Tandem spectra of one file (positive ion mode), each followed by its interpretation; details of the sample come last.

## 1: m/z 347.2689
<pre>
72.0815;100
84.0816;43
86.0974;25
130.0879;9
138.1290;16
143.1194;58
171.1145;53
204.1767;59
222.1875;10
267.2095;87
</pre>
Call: Small ions: 72.0815 C4H10N+. Retention 3.8 min.

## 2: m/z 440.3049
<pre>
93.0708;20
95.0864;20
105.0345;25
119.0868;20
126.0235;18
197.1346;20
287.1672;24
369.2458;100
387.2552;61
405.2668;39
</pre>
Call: Mass differences fit H2O + NH3 to 405.2668. Retention 5.2 min.

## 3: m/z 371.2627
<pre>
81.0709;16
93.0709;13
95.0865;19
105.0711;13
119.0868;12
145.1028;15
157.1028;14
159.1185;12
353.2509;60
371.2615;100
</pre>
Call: Mass differences fit H2O to 353.2509. Retention 5.6 min.

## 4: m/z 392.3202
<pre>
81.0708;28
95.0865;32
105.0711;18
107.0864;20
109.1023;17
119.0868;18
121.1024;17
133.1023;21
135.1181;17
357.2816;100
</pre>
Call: Mass differences fit H2O + NH3 to 357.2816. Retention 7.0 min.

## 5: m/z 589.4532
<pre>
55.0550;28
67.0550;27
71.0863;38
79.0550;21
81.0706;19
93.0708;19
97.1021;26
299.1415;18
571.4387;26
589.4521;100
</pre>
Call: Small ions: 81.0706 C6H9+, 71.0863 C5H11+, 67.0550 C5H7+, 55.0550 C4H7+. Retention 7.4 min.

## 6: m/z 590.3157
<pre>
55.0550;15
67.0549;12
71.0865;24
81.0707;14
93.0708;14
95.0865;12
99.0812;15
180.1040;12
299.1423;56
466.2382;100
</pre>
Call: Small ions: 99.0812 C6H11O+, 67.0549 C5H7+, 55.0550 C4H7+. Retention 7.5 min.

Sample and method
Source: Mus musculus
Mass spectrometer: Q Exactive
Study: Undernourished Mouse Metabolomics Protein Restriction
